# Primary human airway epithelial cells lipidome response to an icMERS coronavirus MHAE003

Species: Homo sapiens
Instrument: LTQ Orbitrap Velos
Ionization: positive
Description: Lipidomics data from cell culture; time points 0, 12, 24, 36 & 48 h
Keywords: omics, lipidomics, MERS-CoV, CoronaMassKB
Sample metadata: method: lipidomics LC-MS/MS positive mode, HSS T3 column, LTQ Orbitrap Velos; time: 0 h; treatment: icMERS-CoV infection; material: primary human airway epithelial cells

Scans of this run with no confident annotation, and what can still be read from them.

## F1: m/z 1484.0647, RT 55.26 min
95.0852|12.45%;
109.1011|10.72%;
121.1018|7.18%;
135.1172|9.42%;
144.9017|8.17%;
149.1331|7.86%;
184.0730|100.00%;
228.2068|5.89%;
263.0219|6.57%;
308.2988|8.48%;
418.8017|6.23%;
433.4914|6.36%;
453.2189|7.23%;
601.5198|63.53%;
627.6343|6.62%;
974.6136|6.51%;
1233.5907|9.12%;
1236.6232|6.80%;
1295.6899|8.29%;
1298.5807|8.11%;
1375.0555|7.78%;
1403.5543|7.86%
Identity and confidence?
By mass alone: 149.1331 C11H17+, 135.1172 C10H15+, 121.1018 C9H13+, 109.1011 C8H13+, 95.0852 C7H11+.

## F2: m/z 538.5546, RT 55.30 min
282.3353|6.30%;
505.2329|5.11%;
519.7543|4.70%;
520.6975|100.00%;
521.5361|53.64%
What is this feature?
Best ion formula, uncertain: C35H72NO2+.

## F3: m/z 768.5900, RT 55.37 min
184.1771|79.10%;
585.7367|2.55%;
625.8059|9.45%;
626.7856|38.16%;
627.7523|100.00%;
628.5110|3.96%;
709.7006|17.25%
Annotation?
Best ion formula, uncertain: C44H83NO7P+. This scan alone may not settle the call. Much of the strong signal is not assigned to this ion.

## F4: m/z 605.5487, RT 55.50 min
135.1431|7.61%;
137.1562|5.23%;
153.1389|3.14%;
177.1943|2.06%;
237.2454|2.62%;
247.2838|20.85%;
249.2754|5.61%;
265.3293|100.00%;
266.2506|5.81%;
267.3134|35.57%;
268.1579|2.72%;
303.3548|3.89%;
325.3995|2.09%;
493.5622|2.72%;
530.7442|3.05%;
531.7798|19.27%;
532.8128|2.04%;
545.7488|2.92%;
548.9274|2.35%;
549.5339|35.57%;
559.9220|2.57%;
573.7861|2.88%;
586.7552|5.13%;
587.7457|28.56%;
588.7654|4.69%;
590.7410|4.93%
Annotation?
The ion is C39H73O4+. This scan alone may not settle the call.

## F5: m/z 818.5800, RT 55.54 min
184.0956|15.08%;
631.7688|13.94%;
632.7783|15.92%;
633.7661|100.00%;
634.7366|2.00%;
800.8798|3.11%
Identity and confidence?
The ion is C44H83NO10P+. The selected precursor is its M+2 isotope peak.

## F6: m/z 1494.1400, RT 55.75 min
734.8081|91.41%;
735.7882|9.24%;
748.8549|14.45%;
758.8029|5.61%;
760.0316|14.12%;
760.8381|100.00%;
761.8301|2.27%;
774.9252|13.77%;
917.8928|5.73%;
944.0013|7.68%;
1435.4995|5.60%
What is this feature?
Best ion formula, uncertain: C80H164N2NaO16P2+. This ion alone may not settle the call. Much of the strong signal is not assigned to this ion.

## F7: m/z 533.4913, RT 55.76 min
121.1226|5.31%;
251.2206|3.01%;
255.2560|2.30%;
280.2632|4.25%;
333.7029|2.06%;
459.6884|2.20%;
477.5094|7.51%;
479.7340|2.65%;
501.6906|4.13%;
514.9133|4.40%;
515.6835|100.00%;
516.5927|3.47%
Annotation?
The ion is C35H65O3+. This scan alone may not settle the call. Much of the strong signal is not assigned to this ion.

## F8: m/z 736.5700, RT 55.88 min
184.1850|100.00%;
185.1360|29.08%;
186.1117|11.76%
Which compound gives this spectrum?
Best ion formula, uncertain: C43H78NO8+. This scan alone may not settle the call. Much of the strong signal is not assigned to this ion.
